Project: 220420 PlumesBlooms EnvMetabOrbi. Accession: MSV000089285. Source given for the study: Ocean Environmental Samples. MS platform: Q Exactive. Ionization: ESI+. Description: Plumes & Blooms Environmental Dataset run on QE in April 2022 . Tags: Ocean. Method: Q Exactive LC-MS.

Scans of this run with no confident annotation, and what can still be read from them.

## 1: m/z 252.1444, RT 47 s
86.097 3
104.107 100 C5H14NO+
132.102 18 C6H14NO2+
192.102 2
217.070 2
234.078 3
234.113 7
234.149 3
252.144 66 C10H22NO6+ (precursor)
Annotation: C10H22NO6+; most likely C10H22NO6 as [M]+. No structure assigned. (p = 0.77).
Ranked candidates for C10H22NO6 [M]+: 0.20 C[N+](C)(C)CCOC(=O)C(O)C(O)C(O)CO (in silico) | 0.80 not listed

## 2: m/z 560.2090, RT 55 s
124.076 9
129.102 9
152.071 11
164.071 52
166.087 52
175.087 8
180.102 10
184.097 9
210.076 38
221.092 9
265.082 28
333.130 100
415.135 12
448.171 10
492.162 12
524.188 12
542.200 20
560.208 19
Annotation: Ranked ion formulas (unconfirmed): C24H38N3O8S2+ 0.18. Neutral losses: 2 H2O to 524.188. Small ions: 166.087 C9H12NO2+, 152.071 C8H10NO2+, 129.102 C6H13N2O+, 124.076 C7H10NO+.

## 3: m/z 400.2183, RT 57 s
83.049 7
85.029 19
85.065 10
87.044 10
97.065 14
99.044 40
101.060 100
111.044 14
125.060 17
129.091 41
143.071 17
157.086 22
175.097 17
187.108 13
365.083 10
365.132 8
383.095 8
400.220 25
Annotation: Ranked ion formulas (unconfirmed): C16H34NO10+ 0.62. Top candidate: [M+NH4]+ of C16H30O10. Assuming C16H34NO10+: fragment formulas: 175.097 C8H15O4+, 157.086 C8H13O3+, 143.071 C7H11O3+, 129.091 C7H13O2+, 125.060 C7H9O2+, 111.044 C6H7O2+, 101.060 C5H9O2+, 99.044 C5H7O2+, 97.065 C6H9O+, 87.044 C4H7O2+, 85.065 C5H9O+, 85.029 C4H5O2+, 83.049 C5H7O+.

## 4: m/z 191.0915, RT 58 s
75.044 9 C3H7O2+
79.021 76
81.034 30 C5H5O+
83.049 5 C5H7O+
85.029 18 C4H5O2+
85.065 5 C5H9O+
87.044 17 C4H7O2+
95.049 4 C6H7O+ (loss of C2H8O4)
97.029 100 C5H5O2+ (loss of C3H10O3)
99.044 66 C5H7O2+ (loss of C3H8O3)
109.029 9 C6H5O2+ (loss of C2H10O3)
111.044 10 C6H7O2+ (loss of C2H8O3)
113.060 15 C6H9O2+ (loss of C2H6O3)
115.039 21 C5H7O3+ (loss of C3H8O2)
127.039 41 C6H7O3+ (loss of C2H8O2)
129.055 4 C6H9O3+ (loss of C2H6O2)
141.055 7 C7H9O3+ (loss of CH6O2)
159.065 4
Annotation: C8H15O5+; most likely C8H14O5 as [M+H]+. No structure assigned. (p = 0.89)

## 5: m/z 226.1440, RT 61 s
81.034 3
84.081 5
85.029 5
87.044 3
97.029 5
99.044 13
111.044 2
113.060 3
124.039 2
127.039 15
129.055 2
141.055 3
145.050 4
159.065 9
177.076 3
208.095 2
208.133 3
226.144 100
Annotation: Neutral losses: H2O to 208.133. Small ions: 141.055 C7H9O3+, 129.055 C6H9O3+, 127.039 C6H7O3+, 124.039 C6H6NO2+, 113.060 C6H9O2+, 111.044 C6H7O2+, 99.044 C5H7O2+, 97.029 C5H5O2+, 87.044 C4H7O2+, 85.029 C4H5O2+, 84.081 C5H10N+, 81.034 C5H5O+. Possible markers: 84.081 (lysine or pipecolate immonium).

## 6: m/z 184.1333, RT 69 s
98.097 5 C6H12N+ (loss of C4H6O2)
110.060 6 C6H8NO+ (loss of C4H10O)
124.076 9 C7H10NO+ (loss of C3H8O)
124.112 8 C8H14N+ (loss of C2H4O2)
125.060 5 C7H9O2+ (loss of C3H9N)
138.055 3
138.091 5 C8H12NO+ (loss of C2H6O)
138.128 5 C9H16N+ (loss of CH2O2)
141.102 3
142.050 5
142.086 6 C7H12NO2+ (loss of C3H6)
152.071 3
153.030 8
166.062 25
166.086 12
166.123 52 C10H16NO+ (loss of H2O)
170.045 4
184.133 100 C10H18NO2+ (precursor)
Annotation: C10H18NO2+; most likely C10H17NO2 as [M+H]+. No structure assigned. (p = 0.86)

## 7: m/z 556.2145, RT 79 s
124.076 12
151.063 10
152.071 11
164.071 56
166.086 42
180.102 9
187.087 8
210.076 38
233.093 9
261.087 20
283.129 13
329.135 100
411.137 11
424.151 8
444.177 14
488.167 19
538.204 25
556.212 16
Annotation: Ranked ion formulas (unconfirmed): C24H34N3O12+ 0.20. Neutral losses: H2O to 538.204. Small ions: 166.086 C9H12NO2+, 152.071 C8H10NO2+, 124.076 C7H10NO+.

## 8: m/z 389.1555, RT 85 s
197.092 10 C9H13N2O3+
225.123 2
226.132 4
239.103 3 C11H15N2O4+
241.082 5 C10H13N2O5+
252.111 2
268.106 3
269.114 3 C12H17N2O5+
270.121 6 C12H18N2O5+•
275.103 1
283.093 6 C12H15N2O6+
283.129 8 C13H19N2O5+
285.144 4 C13H21N2O5+
296.101 5
314.111 6 C13H18N2O7+•
329.135 53 C14H21N2O7+ (loss of C2H4O2)
354.087 1
389.156 100 C16H25N2O9+ (precursor)
Annotation: C16H25N2O9+; most likely C16H24N2O9 as [M+H]+. No structure assigned. Class: Carboxylic acids and derivatives. (p = 0.78)

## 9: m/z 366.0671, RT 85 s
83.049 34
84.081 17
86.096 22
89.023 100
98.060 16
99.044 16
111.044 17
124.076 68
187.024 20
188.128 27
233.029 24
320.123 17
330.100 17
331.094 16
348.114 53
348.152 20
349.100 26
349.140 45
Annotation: Small ions: 124.076 C7H10NO+, 111.044 C6H7O2+, 99.044 C5H7O2+, 98.060 C5H8NO+, 89.023 C3H5O3+, 86.096 C5H12N+, 84.081 C5H10N+, 83.049 C5H7O+. Possible markers: 86.096 (leucine or isoleucine immonium), 84.081 (lysine or pipecolate immonium).

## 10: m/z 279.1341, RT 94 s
126.055 3 C6H8NO2+
147.091 5 C9H11N2+
149.024 38 C8H5O3+
163.087 3 C9H11N2O+
202.107 3 C9H16NO4+ (loss of C5H3N)
216.102 2 C13H14NO2+ (loss of CH5NO2)
216.123 2
217.134 3 C13H17N2O+ (loss of CH2O3)
219.114 2 C12H15N2O2+ (loss of C2H4O2)
233.092 2 C12H13N2O3+ (loss of C2H6O)
233.130 5 C13H17N2O2+ (loss of CH2O2)
235.146 2
243.113 3 C14H15N2O2+ (loss of 2 H2O)
247.108 2 C13H15N2O3+ (loss of CH4O)
261.088 4
261.124 16 C14H17N2O3+ (loss of H2O)
262.107 3 C14H16NO4+ (loss of NH3)
279.135 100 C14H19N2O4+ (precursor)
Annotation: Ion formula C14H19N2O4+; adduct and structure open. A better scan would help confirm this. (p = 0.95)

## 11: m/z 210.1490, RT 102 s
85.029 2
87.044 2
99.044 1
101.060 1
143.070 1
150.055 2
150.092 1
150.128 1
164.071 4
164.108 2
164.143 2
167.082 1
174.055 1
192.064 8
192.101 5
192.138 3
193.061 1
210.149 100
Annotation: C12H20NO2+; most likely C12H19NO2 as [M+H]+. No structure assigned.

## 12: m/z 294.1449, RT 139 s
83.061 50 C4H7N2+
84.045 33 C4H6NO+
101.071 7 C4H9N2O+
120.081 84 C8H10N+
161.096 11 C11H13O+
165.055 7 C9H9O3+
166.086 68 C9H12NO2+
186.091 9 C12H12NO+
203.106 14 C11H13N3O+•
221.117 30 C13H17O3+ (loss of CH3N3O)
230.129 13 C13H16N3O+ (loss of CH2O2 + H2O)
231.113 51 C13H15N2O2+ (loss of CH5NO2)
232.097 6 C13H14NO3+ (loss of CH6N2O)
259.108 7 C14H15N2O3+ (loss of H2O + NH3)
276.093 9
276.135 100 C14H18N3O3+ (loss of H2O)
276.159 6
277.118 48 C14H17N2O4+ (loss of NH3)
Annotation: Tentatively Gln-Phe, NC(=O)CCC(N)C(=O)NC(Cc1ccccc1)C(=O)O or a related isomer (C14H19N3O4, [M+H]+). Class: Carboxylic acids and derivatives. (p = 0.66).
Ranked candidates for C14H19N3O4 [M+H]+: 0.66 Gln-Phe, NC(=O)CCC(N)C(=O)NC(Cc1ccccc1)C(=O)O | 0.34 not listed

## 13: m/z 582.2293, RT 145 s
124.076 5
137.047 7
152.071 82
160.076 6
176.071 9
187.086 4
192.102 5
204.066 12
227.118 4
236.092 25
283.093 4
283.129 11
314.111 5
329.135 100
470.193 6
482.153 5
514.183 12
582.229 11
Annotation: Ranked ion formulas (unconfirmed): C26H36N3O12+ 0.34. Small ions: 152.071 C8H10NO2+, 124.076 C7H10NO+.

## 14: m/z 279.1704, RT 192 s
111.044 3 C6H7O2+
120.081 3 C8H10N+
146.096 7 C10H12N+
149.023 6 C8H5O3+
163.087 5 C9H11N2O+
192.102 4 C11H14NO2+ (loss of C4H9NO)
203.118 10 C12H15N2O+ (loss of C3H8O2)
216.102 3 C13H14NO2+ (loss of C2H9NO)
219.064 3
229.097 2
233.128 5 C13H17N2O2+ (loss of C2H6O)
233.165 7 C14H21N2O+ (loss of CH2O2)
234.113 4 C13H16NO3+ (loss of C2H7N)
247.108 27
248.092 4
261.124 8
262.108 3
279.171 100 C15H23N2O3+ (precursor)
Annotation: Ion formula probably C15H23N2O3+. The call may need more than this one scan. (p = 0.64).
Ranked candidates for C15H22N2O3 [M+H]+: 0.33 Feruloylcadaverine, COc1cc(C=CC(=O)NCCCCCN)ccc1O | 0.67 not listed

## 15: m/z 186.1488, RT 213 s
79.054 5 C6H7+
81.070 21 C6H9+
83.049 7 C5H7O+
91.054 24 C7H7+ (loss of C3H13NO2)
93.070 12 C7H9+ (loss of C3H11NO2)
105.070 28 C8H9+ (loss of C2H11NO2)
107.086 37 C8H11+ (loss of C2H9NO2)
109.065 6 C7H9O+ (loss of C3H11NO)
109.101 75 C8H13+ (loss of C2H7NO2)
123.117 12 C9H15+ (loss of CH5NO2)
126.091 5
127.075 4 C7H11O2+ (loss of C3H9N)
133.101 100 C10H13+ (loss of 2 H2O + NH3)
151.112 34 C10H15O+ (loss of H2O + NH3)
154.086 5
168.066 5
168.102 6
186.149 13 C10H20NO2+ (precursor)
Annotation: C10H20NO2+; most likely C10H16O2 as [M+NH4]+. No structure assigned. (p = 0.78).
Ranked candidates for C10H16O2 [M+NH4]+: 0.32 UNII-X12NB2ST6R, CCC=CCCC1CCC(=O)O1 | 0.68 not listed

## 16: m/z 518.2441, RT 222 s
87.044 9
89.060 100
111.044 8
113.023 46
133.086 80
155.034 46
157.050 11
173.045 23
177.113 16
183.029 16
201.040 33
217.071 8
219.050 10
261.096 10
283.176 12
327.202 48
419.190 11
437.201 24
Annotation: Ranked ion formulas (unconfirmed): C20H40NO14+ 0.83. Top candidate: [M+NH4]+ of C20H36O14. Assuming C20H40NO14+: assigned ions: 437.201 C19H33O11+, 419.190 C19H31O10+, 327.202 C14H31O8+, 283.176 C12H27O7+, 261.096 C11H17O7+, 219.050 C8H11O7+, 217.071 C9H13O6+, 201.040 C8H9O6+, 183.029 C8H7O5+, 177.113 C8H17O4+, 173.045 C7H9O5+, 157.050 C7H9O4+, 155.034 C7H7O4+, 133.086 C6H13O3+, 113.023 C5H5O3+, 111.044 C6H7O2+, 89.060 C4H9O2+, 87.044 C4H7O2+.

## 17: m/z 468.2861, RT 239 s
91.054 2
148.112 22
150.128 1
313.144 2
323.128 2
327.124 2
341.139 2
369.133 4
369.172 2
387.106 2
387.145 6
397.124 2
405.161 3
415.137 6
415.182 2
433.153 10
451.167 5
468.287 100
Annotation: Small ions: 150.128 C10H16N+, 148.112 C10H14N+, 91.054 C7H7+.

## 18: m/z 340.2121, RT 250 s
169.101 6 C13H13+
177.091 8 C11H13O2+
221.134 9
239.143 8 C17H19O+
248.092 7
257.154 9 C17H21O2+ (loss of CH9NO3)
266.103 9
275.164 7 C17H23O3+ (loss of CH7NO2)
287.128 6
293.175 15 C17H25O4+ (loss of CH5NO)
304.190 7
305.103 8
305.139 11
322.130 7
322.202 14 C18H28NO4+ (loss of H2O)
323.114 9
323.151 11
340.213 100 C18H30NO5+ (precursor)
Annotation: Ion formula probably C18H30NO5+. (p = 0.81)

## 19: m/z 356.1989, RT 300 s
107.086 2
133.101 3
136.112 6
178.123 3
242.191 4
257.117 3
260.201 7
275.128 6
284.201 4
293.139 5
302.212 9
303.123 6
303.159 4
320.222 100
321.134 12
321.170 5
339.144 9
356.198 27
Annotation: Reads as calcium adduct ion (CaC16H32N2O4+). (p = 0.65)

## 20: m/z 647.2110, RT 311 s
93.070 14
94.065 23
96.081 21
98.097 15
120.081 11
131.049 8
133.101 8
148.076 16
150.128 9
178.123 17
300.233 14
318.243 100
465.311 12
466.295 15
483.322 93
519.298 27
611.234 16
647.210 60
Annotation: Neutral losses: HCl to 611.234. Small ions: 150.128 C10H16N+, 133.101 C10H13+, 120.081 C8H10N+, 98.097 C6H12N+, 96.081 C6H10N+, 94.065 C6H8N+, 93.070 C7H9+.

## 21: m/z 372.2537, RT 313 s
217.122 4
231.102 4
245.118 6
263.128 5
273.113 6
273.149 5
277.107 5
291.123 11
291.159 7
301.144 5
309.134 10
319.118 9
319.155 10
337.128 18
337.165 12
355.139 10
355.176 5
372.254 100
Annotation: Unknown.

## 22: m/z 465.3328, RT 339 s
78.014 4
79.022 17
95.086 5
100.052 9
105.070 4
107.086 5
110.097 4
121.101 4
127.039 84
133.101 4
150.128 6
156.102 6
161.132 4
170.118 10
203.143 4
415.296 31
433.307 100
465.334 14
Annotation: Neutral losses: CH4O to 433.307. Small ions: 170.118 C9H16NO2+, 156.102 C8H14NO2+, 150.128 C10H16N+, 127.039 C6H7O3+, 107.086 C8H11+.

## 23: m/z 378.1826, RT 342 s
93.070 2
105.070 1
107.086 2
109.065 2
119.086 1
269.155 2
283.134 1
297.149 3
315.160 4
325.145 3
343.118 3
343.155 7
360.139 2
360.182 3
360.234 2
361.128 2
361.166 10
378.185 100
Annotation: Small ions: 119.086 C9H11+, 109.065 C7H9O+, 107.086 C8H11+, 105.070 C8H9+, 93.070 C7H9+.

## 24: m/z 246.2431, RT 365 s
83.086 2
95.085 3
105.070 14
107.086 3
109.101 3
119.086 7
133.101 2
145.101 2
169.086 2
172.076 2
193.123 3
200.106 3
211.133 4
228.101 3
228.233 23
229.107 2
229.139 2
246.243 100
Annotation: Ion formula probably C14H32NO2+.

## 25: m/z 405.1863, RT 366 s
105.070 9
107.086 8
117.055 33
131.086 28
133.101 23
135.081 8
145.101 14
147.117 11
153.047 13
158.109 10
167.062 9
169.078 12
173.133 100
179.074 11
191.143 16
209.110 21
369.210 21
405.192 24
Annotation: Neutral losses: HCl to 369.210. Small ions: 173.133 C13H17+, 147.117 C11H15+, 145.101 C11H13+, 135.081 C9H11O+, 133.101 C10H13+, 131.086 C10H11+, 117.055 C5H9O3+, 107.086 C8H11+, 105.070 C8H9+.
